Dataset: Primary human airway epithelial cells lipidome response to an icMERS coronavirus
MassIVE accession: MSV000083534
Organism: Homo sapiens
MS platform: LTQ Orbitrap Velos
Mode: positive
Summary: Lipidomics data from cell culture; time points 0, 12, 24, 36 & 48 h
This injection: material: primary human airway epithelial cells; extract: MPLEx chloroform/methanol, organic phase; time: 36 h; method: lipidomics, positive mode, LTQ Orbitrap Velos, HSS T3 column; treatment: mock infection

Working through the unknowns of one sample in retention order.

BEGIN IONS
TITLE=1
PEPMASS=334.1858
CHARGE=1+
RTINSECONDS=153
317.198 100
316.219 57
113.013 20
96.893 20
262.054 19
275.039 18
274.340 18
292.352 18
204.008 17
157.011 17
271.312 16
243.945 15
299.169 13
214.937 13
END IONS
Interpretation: Unassigned.

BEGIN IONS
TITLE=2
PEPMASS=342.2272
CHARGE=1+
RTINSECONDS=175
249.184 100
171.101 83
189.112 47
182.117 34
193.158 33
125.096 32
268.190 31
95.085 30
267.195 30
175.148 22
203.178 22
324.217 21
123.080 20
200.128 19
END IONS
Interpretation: Tentatively the lipid FA 16:2;O2 amide of glycine (C18H31NO5, [M+H]+).

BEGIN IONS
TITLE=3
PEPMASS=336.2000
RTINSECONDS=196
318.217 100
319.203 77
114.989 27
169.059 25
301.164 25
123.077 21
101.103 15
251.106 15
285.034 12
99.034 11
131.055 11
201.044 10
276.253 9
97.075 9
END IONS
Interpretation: Mass differences fit H2O + NH3 to 301.164. Small ions: 97.075 C5H9N2+.

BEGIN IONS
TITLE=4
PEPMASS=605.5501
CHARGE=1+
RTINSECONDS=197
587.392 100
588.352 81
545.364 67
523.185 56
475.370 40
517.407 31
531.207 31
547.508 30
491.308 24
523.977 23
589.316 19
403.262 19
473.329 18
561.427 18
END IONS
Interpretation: Tentative composition C39H73O4+. A better scan would help confirm this. Some main peaks are unassigned, so the spectrum may be mixed.

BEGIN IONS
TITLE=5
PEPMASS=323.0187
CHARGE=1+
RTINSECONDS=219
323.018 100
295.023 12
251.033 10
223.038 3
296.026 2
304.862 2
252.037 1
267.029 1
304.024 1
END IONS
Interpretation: Formula candidates: C9H13N2O7P2+ (66% of fragment height); C11H13Cl2N2O5+ (66% of fragment height). The first would be C9H12N2O7P2 as [M+H]+. Mass differences fit CO to 295.023.

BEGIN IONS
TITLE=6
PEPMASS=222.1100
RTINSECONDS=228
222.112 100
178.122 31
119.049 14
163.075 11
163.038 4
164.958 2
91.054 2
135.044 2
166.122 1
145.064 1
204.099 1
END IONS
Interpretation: Assigned ions: 178.122 C11H16NO+, 119.049 C8H7O+. Likely formula C12H15NO3 ([M+H]+, ion C12H16NO3+).

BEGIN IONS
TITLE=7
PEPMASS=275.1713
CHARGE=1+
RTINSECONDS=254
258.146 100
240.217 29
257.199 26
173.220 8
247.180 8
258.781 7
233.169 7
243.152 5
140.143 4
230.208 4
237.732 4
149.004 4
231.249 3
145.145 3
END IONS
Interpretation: Formula candidates: C11H23N4O4+ (26% of fragment height). Mass differences fit NH3 to 258.146.

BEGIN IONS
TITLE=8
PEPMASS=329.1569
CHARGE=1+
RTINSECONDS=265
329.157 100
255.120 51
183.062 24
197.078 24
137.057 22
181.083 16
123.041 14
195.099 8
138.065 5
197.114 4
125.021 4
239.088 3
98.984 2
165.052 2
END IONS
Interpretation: Formula candidates: C14H26NaO7+ (100% of fragment height).

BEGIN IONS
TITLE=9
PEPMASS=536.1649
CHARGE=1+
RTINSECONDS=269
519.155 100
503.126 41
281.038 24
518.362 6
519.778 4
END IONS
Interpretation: Reads as siloxane background ion. A better scan would help confirm this.

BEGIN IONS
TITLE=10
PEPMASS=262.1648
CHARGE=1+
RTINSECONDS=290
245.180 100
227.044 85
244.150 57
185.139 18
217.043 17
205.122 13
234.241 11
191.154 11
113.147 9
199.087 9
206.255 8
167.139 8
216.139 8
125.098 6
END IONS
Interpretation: No annotation.

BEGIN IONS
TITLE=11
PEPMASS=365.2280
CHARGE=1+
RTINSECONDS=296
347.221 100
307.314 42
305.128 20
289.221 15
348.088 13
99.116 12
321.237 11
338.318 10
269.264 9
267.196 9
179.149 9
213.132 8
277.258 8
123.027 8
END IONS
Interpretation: Mass differences fit CO2 to 321.237. Small ions: 99.116 C7H15+.

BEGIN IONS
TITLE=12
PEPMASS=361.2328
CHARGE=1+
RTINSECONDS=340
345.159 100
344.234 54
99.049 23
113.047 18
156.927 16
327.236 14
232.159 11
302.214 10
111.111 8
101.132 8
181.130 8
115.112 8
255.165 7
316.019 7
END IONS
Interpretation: Small ions: 115.112 C7H15O+, 101.132 C7H17+.

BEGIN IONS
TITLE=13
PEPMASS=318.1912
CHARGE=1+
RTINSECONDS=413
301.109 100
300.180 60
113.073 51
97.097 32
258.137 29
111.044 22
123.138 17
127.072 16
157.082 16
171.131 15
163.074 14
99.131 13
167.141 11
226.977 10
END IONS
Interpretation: Mass differences fit H2O to 300.180. Small ions: 111.044 C6H7O2+.

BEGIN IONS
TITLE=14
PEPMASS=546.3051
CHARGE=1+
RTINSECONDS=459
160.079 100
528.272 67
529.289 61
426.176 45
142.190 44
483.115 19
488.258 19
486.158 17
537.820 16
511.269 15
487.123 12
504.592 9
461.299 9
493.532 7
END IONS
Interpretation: Mass differences fit H2O + NH3 to 511.269.

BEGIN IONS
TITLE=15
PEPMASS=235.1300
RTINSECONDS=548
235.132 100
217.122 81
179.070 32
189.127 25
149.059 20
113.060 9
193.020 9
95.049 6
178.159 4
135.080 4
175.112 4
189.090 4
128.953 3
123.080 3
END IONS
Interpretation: Likely formula C14H18O3 ([M+H]+, ion C14H19O3+).

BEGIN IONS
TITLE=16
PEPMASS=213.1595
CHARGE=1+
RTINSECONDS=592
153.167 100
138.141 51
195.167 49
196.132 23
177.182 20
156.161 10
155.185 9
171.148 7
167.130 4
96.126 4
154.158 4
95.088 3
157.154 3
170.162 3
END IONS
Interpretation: Tentative composition C11H21N2O2+. Some main peaks are unassigned, so the spectrum may be mixed.

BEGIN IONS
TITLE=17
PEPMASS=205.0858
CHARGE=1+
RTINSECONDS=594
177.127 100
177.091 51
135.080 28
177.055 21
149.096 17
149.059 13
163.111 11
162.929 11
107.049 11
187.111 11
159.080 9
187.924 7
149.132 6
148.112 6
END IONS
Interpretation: Tentative composition C12H13O3+.

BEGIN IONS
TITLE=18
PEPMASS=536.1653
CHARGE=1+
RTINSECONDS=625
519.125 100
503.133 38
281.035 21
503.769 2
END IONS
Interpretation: Reads as siloxane background ion. A better scan would help confirm this.

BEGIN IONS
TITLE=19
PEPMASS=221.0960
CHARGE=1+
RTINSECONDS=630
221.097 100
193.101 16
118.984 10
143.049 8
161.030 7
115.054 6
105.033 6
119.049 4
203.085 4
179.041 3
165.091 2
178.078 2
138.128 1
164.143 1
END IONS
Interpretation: Likely formula C16H12O ([M+H]+, ion C16H13O+).

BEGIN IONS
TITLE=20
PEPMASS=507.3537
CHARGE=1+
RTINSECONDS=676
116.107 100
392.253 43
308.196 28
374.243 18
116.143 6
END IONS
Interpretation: Formula candidates: C27H47N4O5+ (92% of fragment height). Small ions: 116.143 C7H18N+, 116.107 C6H14NO+.

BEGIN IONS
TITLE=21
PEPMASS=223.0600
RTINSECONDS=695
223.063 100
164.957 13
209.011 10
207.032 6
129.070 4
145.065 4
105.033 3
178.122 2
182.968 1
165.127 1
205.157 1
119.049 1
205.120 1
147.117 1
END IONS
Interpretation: Unknown.

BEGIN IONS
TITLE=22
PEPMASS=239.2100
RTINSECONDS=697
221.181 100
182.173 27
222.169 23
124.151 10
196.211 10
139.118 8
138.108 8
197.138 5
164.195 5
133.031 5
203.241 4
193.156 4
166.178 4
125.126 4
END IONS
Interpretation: Tentative composition C14H27N2O+. A better scan would help confirm this. Some main peaks are unassigned, so the spectrum may be mixed.

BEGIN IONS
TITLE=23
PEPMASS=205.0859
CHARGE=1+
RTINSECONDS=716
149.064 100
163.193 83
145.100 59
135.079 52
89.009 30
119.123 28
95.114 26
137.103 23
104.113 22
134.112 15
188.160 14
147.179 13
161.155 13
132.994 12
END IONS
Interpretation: Tentative composition C12H13O3+. A better scan would help confirm this. Some main peaks are unassigned, so the spectrum may be mixed.

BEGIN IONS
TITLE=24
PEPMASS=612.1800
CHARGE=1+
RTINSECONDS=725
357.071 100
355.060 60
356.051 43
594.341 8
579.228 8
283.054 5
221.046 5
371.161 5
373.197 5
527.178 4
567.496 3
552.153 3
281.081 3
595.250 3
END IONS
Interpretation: Reads as siloxane background ion. A better scan would help confirm this.

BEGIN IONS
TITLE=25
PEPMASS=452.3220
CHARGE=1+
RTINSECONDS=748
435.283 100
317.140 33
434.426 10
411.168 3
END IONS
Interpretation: Ion formula C22H46NO8+; adduct and structure open. A better scan would help confirm this.

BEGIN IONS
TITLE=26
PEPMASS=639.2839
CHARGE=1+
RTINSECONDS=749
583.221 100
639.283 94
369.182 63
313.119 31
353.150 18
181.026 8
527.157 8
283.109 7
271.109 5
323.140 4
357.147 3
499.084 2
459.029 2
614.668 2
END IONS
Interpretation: Formula candidates: C32H49O9P2+ (79% of fragment height). Mass differences fit C4H8 to 583.221.

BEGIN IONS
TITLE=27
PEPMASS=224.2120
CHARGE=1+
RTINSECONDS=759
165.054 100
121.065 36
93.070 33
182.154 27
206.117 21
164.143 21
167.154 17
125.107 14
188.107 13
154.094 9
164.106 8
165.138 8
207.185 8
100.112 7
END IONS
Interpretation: Tentative composition C13H26N3+. The call may need more than this one scan.

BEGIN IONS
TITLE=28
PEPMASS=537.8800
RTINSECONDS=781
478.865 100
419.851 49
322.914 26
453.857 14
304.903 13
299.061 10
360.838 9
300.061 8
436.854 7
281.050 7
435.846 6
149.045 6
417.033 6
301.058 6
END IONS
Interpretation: Reads as inorganic or metal-containing ion.

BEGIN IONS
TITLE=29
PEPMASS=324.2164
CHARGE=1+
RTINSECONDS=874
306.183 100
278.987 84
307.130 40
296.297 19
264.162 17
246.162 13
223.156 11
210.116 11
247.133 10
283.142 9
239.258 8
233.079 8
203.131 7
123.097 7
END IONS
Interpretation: Tentative composition C18H30NO4+. Some main peaks are unassigned, so the spectrum may be mixed.
